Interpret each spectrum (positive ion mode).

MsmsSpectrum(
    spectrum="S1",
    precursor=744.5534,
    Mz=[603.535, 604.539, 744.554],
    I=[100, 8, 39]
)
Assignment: Losses from the precursor: C2H8NO4P to 603.535. Composition C41H79NO8P+; not identified further. Class: Glycerophospholipids. A better scan would help confirm this. Estimated probability 0.98.

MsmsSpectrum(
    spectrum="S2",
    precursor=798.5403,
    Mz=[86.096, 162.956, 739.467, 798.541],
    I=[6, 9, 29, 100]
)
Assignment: Losses from the precursor: C3H9N to 739.467. Fragment formulas: 739.467 C39H73KO8P+, 162.956 C2H5KO4P+, 86.096 C5H12N+. Tentatively the lipid PC 34:1 (C42H82NO8P, [M+K]+). Estimated probability 0.57.

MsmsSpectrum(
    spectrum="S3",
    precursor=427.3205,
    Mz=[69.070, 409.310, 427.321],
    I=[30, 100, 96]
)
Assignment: Losses from the precursor: H2O to 409.310. Peaks explained: 409.310 C28H41O2+, 69.070 C5H9+. Composition C28H43O3+; not identified further. Estimated probability 0.99.

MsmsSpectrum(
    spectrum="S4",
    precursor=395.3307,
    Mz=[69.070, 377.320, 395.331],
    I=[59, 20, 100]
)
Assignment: Losses from the precursor: H2O to 377.320. Main product ions: 377.320 C28H41+, 69.070 C5H9+. Composition C28H43O+; not identified further. Estimated probability 0.94.

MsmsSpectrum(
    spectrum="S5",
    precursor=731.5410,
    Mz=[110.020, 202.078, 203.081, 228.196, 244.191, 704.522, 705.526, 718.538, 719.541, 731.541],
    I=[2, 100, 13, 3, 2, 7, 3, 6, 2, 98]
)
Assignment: Ion C40H77NO8P+, likely [M+H]+ of C40H76NO8P; structure open. The selected precursor is its M+1 isotope peak. Estimated probability 0.91.

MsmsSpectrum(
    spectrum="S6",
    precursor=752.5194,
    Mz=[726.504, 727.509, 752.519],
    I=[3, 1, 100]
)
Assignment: Ion C40H76NNaO8P+, likely [M+Na]+ of C40H76NO8P; structure open. A better scan would help confirm this. Estimated probability 0.91.

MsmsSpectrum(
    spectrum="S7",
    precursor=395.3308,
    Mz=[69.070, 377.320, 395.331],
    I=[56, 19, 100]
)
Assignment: Losses from the precursor: H2O to 377.320. Main product ions: 377.320 C28H41+, 69.070 C5H9+. Composition C28H43O+; not identified further. Estimated probability 0.94.

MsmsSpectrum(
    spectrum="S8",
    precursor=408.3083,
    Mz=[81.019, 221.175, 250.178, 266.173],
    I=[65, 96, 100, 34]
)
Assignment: Fragments: 250.178 C13H25NNaO2+, 221.175 C11H25O4+, 81.019 CH5O4+. Ion formula probably C22H43NNaO4+. Estimated probability 0.64.

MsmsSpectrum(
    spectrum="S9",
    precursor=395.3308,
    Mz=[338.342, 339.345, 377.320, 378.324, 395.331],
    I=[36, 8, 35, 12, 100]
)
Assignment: Losses from the precursor: H2O to 377.320. Composition C28H43O+; not identified further. A better scan would help confirm this.

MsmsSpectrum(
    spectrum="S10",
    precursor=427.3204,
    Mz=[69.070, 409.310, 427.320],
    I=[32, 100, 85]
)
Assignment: Losses from the precursor: H2O to 409.310. Assigned ions: 409.310 C28H41O2+, 69.070 C5H9+. Composition C28H43O3+; not identified further. Estimated probability 0.99.

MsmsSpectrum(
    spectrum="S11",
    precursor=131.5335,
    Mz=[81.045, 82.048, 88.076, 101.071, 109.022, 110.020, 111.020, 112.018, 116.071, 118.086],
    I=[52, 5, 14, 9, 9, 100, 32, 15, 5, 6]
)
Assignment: Not annotated.

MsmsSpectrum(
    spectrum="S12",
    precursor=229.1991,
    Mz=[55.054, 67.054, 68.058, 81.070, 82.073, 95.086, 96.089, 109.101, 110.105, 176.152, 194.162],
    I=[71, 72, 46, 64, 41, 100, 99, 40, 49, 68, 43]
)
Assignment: Losses from the precursor: H2O + NH3 to 194.162. Composition C13H26NO2+; not identified further. The selected precursor is its M+1 isotope peak. Estimated probability 0.98.

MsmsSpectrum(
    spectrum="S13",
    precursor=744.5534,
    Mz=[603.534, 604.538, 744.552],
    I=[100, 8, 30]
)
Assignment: Losses from the precursor: C2H8NO4P to 603.534. Composition C41H79NO8P+; not identified further. Class: Glycerophospholipids. A better scan would help confirm this. Estimated probability 0.98.

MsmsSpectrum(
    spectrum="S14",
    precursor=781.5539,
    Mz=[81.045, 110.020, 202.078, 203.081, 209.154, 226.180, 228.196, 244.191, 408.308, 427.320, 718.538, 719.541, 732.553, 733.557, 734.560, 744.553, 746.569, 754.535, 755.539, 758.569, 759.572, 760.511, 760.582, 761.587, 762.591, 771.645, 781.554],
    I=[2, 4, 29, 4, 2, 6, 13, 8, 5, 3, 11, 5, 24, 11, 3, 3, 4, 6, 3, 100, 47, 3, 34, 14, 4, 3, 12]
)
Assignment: Composition C42H80NNaO8P+; not identified further. The selected precursor is its M+1 isotope peak.

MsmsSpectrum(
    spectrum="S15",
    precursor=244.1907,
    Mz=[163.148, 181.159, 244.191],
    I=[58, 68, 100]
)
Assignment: Composition C13H26NO3+; not identified further. A better scan would help confirm this. Estimated probability 0.98.

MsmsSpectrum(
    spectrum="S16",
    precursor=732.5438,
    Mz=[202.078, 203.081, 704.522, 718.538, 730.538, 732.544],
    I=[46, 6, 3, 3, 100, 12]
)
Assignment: Ion formula probably C40H77NO8P+. The selected precursor is its M+2 isotope peak. Estimated probability 0.55.

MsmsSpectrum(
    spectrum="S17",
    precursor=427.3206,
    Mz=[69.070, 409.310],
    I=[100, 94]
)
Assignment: Losses from the precursor: H2O to 409.310. Assigned ions: 409.310 C28H41O2+, 69.070 C5H9+. Composition C28H43O3+; not identified further. Estimated probability 0.99.

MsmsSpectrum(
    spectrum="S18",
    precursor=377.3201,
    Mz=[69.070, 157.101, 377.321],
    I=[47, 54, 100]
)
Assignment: Composition C28H41+; not identified further. Another ion of the same compound would help confirm this. Estimated probability 0.92.

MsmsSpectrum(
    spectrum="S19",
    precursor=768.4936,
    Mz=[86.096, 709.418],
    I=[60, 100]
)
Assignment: Composition C40H76KNO8P+; not identified further. Another ion of the same compound would help confirm this.
